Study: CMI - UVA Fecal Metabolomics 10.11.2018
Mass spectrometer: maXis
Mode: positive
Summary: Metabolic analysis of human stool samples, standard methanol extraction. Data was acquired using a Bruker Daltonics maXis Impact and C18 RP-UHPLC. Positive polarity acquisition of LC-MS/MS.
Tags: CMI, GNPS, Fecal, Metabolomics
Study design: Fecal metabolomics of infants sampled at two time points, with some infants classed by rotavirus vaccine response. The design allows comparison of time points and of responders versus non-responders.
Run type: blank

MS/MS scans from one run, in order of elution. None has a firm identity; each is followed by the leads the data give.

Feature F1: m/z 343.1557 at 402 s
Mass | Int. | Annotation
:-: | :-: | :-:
105.0325 | 98 | C7H5O+
163.0760 | 100 | C10H11O2+
164.0802 | 16 | 
167.9560 | 11 | 
172.9832 | 12 | 
179.0054 | 12 | 
255.2347 | 13 | 
295.1571 | 14 | 
318.9536 | 11 | 
341.2626 | 12 | 
ID: [M+H]+ of C20H22O5; probably Di(propylene glycol) dibenzoate, CC(COCC(C)OC(=O)c1ccccc1)OC(=O)c1ccccc1 or a near isomer.
Structure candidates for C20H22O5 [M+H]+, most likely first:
- Di(propylene glycol) dibenzoate, CC(COCC(C)OC(=O)c1ccccc1)OC(=O)c1ccccc1 (0.37)
- 2-(2-benzoyloxypropoxy)propyl benzoate, CC(COC(=O)c1ccccc1)OCC(C)OC(=O)c1ccccc1 (0.22)
- 3-(3-benzoyloxypropoxy)propyl benzoate, O=C(OCCCOCCCOC(=O)c1ccccc1)c1ccccc1 (0.11)
- none of these (0.30)

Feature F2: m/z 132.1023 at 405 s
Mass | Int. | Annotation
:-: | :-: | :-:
85.0880 | 4 | 
86.0963 | 100 | C5H12N+ (loss of CH2O2)
90.9049 | 6 | 
97.0109 | 9 | 
98.0015 | 7 | 
99.8543 | 5 | 
110.0217 | 7 | 
132.1031 | 31 | precursor
ID: C6H14NO2+; most likely C6H13NO2 as [M+H]+. No structure assigned. Class: Carboxylic acids and derivatives. A better scan would help confirm this.
Structure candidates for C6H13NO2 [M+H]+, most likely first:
- Leucine, CC(C)CC(N)C(=O)O (0.47)
- Isoleucine, CCC(C)C(N)C(=O)O (0.06)
- none of these (0.47)

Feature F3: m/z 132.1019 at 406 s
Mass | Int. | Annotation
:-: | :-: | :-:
79.9988 | 8 | 
85.9321 | 9 | 
86.0971 | 100 | C5H12N+ (loss of CH2O2)
87.1005 | 6 | 
88.0033 | 16 | 
109.0156 | 7 | 
113.9665 | 9 | 
115.9611 | 9 | 
116.9697 | 4 | 
132.1048 | 12 | 
ID: C6H14NO2+; most likely C6H13NO2 as [M+H]+. No structure assigned. Class: Carboxylic acids and derivatives. A better scan would help confirm this.
Structure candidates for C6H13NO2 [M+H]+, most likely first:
- Leucine, CC(C)CC(N)C(=O)O (0.47)
- Isoleucine, CCC(C)C(N)C(=O)O (0.06)
- none of these (0.47)

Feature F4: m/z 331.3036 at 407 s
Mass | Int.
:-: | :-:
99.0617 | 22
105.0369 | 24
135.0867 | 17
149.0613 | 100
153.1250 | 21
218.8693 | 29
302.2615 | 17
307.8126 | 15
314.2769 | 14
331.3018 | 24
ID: Precursor loses NH3 to 314.2769. Formula: undetermined. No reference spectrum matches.

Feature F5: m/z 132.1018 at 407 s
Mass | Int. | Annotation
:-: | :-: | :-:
86.0961 | 100 | C5H12N+ (loss of CH2O2)
87.0979 | 5 | 
97.0099 | 7 | 
97.9896 | 5 | 
115.9645 | 11 | 
132.1021 | 21 | precursor
ID: Tentatively Leucine, CC(C)CC(N)C(=O)O or a related isomer (C6H13NO2, [M+H]+). Class: Carboxylic acids and derivatives.
Structure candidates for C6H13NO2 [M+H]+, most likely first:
- Leucine, CC(C)CC(N)C(=O)O (0.52)
- Isoleucine, CCC(C)C(N)C(=O)O (0.07)
- none of these (0.41)

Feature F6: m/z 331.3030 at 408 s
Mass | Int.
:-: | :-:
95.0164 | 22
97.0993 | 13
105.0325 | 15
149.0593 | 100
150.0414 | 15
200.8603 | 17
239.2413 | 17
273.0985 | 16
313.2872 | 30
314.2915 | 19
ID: Formula: undetermined. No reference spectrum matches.

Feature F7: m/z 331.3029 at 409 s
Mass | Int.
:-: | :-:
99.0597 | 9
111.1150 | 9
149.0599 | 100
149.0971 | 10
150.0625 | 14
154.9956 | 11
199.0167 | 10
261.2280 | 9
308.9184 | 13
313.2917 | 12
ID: Precursor loses H2O to 313.2917. Small ions: 149.0971 C10H13O+. Formula: undetermined. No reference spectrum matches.

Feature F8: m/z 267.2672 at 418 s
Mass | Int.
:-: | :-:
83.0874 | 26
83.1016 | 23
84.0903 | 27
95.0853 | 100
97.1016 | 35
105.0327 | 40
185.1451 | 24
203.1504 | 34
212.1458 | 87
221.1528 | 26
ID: Best ion formula, uncertain: C18H35O+. A better scan would help confirm this. Some main peaks are unassigned, so the spectrum may be mixed.

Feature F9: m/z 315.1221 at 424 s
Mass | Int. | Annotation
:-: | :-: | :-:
104.9906 | 5 | 
105.0332 | 21 | C7H5O+
149.0597 | 100 | C9H9O2+
150.0637 | 12 | 
191.0080 | 4 | 
192.8684 | 4 | 
ID: C18H19O5+; most likely C18H18O5 as [M+H]+. No structure assigned. A better scan would help confirm this.
Structure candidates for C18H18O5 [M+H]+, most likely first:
- Diethylene glycol dibenzoate, O=C(OCCOCCOC(=O)c1ccccc1)c1ccccc1 (0.39)
- none of these (0.61)

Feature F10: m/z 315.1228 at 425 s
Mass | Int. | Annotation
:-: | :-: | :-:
105.0341 | 28 | C7H5O+
113.0797 | 9 | 
141.0172 | 4 | 
149.0602 | 100 | C9H9O2+
150.0599 | 11 | 
151.0657 | 5 | 
230.1402 | 4 | 
250.9012 | 5 | 
ID: [M+H]+ of C18H18O5; best candidate, uncertain: Diethylene glycol dibenzoate, O=C(OCCOCCOC(=O)c1ccccc1)c1ccccc1. Class: Benzene and substituted derivatives. A better scan would help confirm this.
Structure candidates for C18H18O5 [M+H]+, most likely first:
- Diethylene glycol dibenzoate, O=C(OCCOCCOC(=O)c1ccccc1)c1ccccc1 (0.68)
- none of these (0.32)

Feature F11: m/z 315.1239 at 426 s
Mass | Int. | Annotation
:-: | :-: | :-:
105.0330 | 48 | C7H5O+
149.0593 | 100 | C9H9O2+
150.0616 | 19 | 
201.1638 | 4 | 
313.1747 | 7 | 
ID: [M+H]+ of C18H18O5; best candidate, uncertain: Diethylene glycol dibenzoate, O=C(OCCOCCOC(=O)c1ccccc1)c1ccccc1. Class: Benzene and substituted derivatives. A better scan would help confirm this.
Structure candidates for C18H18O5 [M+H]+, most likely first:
- Diethylene glycol dibenzoate, O=C(OCCOCCOC(=O)c1ccccc1)c1ccccc1 (0.68)
- none of these (0.32)

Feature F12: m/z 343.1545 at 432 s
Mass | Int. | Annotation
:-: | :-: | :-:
89.0659 | 6 | 
99.0390 | 6 | 
105.0333 | 65 | C7H5O+
107.0860 | 7 | C8H11+
127.1099 | 6 | 
162.9774 | 8 | 
163.0750 | 100 | C10H11O2+
164.0768 | 21 | 
174.9635 | 6 | 
325.2533 | 6 | 
ID: [M+H]+ of C20H22O5; probably Di(propylene glycol) dibenzoate, CC(COCC(C)OC(=O)c1ccccc1)OC(=O)c1ccccc1 or a near isomer. A better scan would help confirm this.
Structure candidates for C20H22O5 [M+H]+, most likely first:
- Di(propylene glycol) dibenzoate, CC(COCC(C)OC(=O)c1ccccc1)OC(=O)c1ccccc1 (0.38)
- 3-(2-benzoyloxypropoxy)propyl benzoate, CC(COCCCOC(=O)c1ccccc1)OC(=O)c1ccccc1 (0.12)
- 2-(2-benzoyloxypropoxy)propyl benzoate, CC(COC(=O)c1ccccc1)OCC(C)OC(=O)c1ccccc1 (0.11)
- none of these (0.39)

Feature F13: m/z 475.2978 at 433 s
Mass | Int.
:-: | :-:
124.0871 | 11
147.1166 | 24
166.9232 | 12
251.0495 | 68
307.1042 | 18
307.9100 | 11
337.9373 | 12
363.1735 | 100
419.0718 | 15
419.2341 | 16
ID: C28H44O4P+; most likely C28H43O4P as [M+H]+. No structure assigned.

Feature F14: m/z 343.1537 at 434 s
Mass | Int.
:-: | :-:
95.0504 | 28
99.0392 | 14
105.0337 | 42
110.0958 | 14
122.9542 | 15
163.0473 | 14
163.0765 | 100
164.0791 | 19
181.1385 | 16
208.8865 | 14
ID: [M+H]+ of C20H22O5; probably Di(propylene glycol) dibenzoate, CC(COCC(C)OC(=O)c1ccccc1)OC(=O)c1ccccc1 or a near isomer. Some main peaks are unassigned, so the spectrum may be mixed.

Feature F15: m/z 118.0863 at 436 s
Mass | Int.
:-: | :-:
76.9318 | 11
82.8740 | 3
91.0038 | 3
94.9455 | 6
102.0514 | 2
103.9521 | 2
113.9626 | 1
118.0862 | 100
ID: Best ion formula, uncertain: C5H12NO2+.

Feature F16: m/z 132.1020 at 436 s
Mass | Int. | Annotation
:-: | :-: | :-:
78.9975 | 7 | 
83.9969 | 6 | 
86.0954 | 100 | C5H12N+ (loss of CH2O2)
87.0988 | 8 | 
97.0075 | 15 | 
100.0137 | 13 | 
111.0188 | 9 | 
119.0518 | 6 | 
121.0238 | 7 | 
132.1001 | 18 | 
ID: C6H14NO2+; most likely C6H13NO2 as [M+H]+. No structure assigned. A better scan would help confirm this.
Structure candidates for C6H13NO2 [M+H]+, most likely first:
- Leucine, CC(C)CC(N)C(=O)O (0.09)
- Isoleucine, CCC(C)C(N)C(=O)O (0.03)
- none of these (0.88)

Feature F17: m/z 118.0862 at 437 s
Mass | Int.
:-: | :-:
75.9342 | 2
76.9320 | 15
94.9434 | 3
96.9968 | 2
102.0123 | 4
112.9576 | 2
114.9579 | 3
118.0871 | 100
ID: Best ion formula, uncertain: C5H12NO2+. A better scan would help confirm this.

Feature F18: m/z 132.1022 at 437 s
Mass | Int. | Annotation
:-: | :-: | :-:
79.9959 | 14 | 
86.0960 | 100 | C5H12N+ (loss of CH2O2)
87.1000 | 6 | 
97.0107 | 15 | 
97.1061 | 8 | 
106.0083 | 6 | 
107.0122 | 7 | 
112.0173 | 9 | 
117.9596 | 14 | 
132.1014 | 24 | precursor
ID: C6H14NO2+; most likely C6H13NO2 as [M+H]+. No structure assigned. Class: Carboxylic acids and derivatives. A better scan would help confirm this.
Structure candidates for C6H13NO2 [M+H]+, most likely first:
- Leucine, CC(C)CC(N)C(=O)O (0.12)
- Isoleucine, CCC(C)C(N)C(=O)O (0.04)
- none of these (0.84)

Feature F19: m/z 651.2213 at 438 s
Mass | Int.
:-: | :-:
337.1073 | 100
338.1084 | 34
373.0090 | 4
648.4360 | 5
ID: Ion formula C36H36NaO10+; adduct and structure open. A better scan would help confirm this.

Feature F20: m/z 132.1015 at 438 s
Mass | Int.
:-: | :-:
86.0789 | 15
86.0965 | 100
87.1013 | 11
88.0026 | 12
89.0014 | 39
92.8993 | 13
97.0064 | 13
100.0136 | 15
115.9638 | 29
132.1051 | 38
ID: Ion formula C6H14NO2+; adduct and structure open. A better scan would help confirm this. Some main peaks are unassigned, so the spectrum may be mixed.

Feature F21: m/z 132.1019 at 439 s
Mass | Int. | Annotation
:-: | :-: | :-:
86.0958 | 100 | C5H12N+ (loss of CH2O2)
87.1007 | 9 | 
97.0087 | 15 | 
106.0128 | 8 | 
111.0220 | 5 | 
115.9630 | 5 | 
128.9673 | 8 | 
132.1025 | 31 | precursor
ID: C6H14NO2+; most likely C6H13NO2 as [M+H]+. No structure assigned. Class: Carboxylic acids and derivatives. A better scan would help confirm this.
Structure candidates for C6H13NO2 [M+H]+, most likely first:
- Leucine, CC(C)CC(N)C(=O)O (0.47)
- Isoleucine, CCC(C)C(N)C(=O)O (0.06)
- none of these (0.47)

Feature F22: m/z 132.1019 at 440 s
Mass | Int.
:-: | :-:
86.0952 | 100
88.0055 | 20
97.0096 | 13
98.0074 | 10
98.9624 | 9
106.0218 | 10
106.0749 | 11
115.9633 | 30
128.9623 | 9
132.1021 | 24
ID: Ion formula C6H14NO2+; adduct and structure open. A better scan would help confirm this.

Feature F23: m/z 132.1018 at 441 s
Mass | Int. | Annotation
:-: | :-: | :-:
78.9992 | 16 | 
86.0969 | 100 | C5H12N+ (loss of CH2O2)
89.0012 | 13 | 
92.9006 | 8 | 
97.0074 | 14 | 
98.0072 | 17 | 
107.0072 | 10 | 
115.9642 | 35 | 
118.9672 | 9 | 
132.1002 | 22 | 
ID: C6H14NO2+; most likely C6H13NO2 as [M+H]+. No structure assigned. Class: Carboxylic acids and derivatives. A better scan would help confirm this.
Structure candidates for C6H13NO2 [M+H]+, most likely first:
- Leucine, CC(C)CC(N)C(=O)O (0.11)
- Isoleucine, CCC(C)C(N)C(=O)O (0.05)
- Norleucine, CCCCC(N)C(=O)O (0.03)
- none of these (0.81)

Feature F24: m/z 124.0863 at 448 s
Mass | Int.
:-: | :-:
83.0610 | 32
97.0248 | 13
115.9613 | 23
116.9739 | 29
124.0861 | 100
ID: Ion formula C6H10N3+; adduct and structure open. A better scan would help confirm this.

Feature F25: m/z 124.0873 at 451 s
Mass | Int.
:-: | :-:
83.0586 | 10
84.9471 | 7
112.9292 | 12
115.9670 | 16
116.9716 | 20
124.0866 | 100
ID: Best ion formula, uncertain: C6H10N3+. A better scan would help confirm this.

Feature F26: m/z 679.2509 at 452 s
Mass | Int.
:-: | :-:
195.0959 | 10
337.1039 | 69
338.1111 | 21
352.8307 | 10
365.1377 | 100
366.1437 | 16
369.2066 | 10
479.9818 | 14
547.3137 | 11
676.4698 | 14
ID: Best ion formula, uncertain: C35H35N8O5S+. A better scan would help confirm this.
Structure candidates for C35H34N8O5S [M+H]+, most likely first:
- [C-]#[N+]C(=Cc1cc2c(s1)-c1ccc(N(C)CCOC(=O)NCc3ccc(COc4nc(N)nc5nc[nH]c45)cc3)cc1C2(C)C)C(=O)OC (0.17)
- COC(=O)C(C#N)=Cc1cc2c(s1)-c1ccc(N(C)CCOC(=O)NCc3ccc(COc4nc(N)nc5nc[nH]c45)cc3)cc1C2(C)C (0.08)
- none of these (0.75)

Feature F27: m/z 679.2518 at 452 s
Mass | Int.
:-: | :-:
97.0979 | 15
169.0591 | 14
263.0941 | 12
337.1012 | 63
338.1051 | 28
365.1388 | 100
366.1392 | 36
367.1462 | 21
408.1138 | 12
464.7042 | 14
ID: Best ion formula, uncertain: C35H35N8O5S+. A better scan would help confirm this.
Structure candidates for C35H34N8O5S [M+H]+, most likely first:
- [C-]#[N+]C(=Cc1cc2c(s1)-c1ccc(N(C)CCOC(=O)NCc3ccc(COc4nc(N)nc5nc[nH]c45)cc3)cc1C2(C)C)C(=O)OC (0.17)
- COC(=O)C(C#N)=Cc1cc2c(s1)-c1ccc(N(C)CCOC(=O)NCc3ccc(COc4nc(N)nc5nc[nH]c45)cc3)cc1C2(C)C (0.08)
- none of these (0.75)

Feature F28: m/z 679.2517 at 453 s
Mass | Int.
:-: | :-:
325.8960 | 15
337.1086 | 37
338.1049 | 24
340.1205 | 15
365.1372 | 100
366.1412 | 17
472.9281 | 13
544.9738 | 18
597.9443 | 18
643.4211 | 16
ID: Best ion formula, uncertain: C36H35N6O8+. A better scan would help confirm this.

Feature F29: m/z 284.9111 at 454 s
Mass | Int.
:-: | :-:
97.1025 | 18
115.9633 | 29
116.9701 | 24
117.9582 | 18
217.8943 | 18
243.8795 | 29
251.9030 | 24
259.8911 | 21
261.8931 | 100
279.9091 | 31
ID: Likely inorganic or metal-containing ion. A better scan would help confirm this.

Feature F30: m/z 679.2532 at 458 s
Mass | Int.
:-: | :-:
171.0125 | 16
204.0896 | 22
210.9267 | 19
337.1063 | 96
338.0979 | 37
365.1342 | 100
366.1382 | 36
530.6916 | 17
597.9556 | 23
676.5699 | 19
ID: Best ion formula, uncertain: C36H35N6O8+. A better scan would help confirm this.
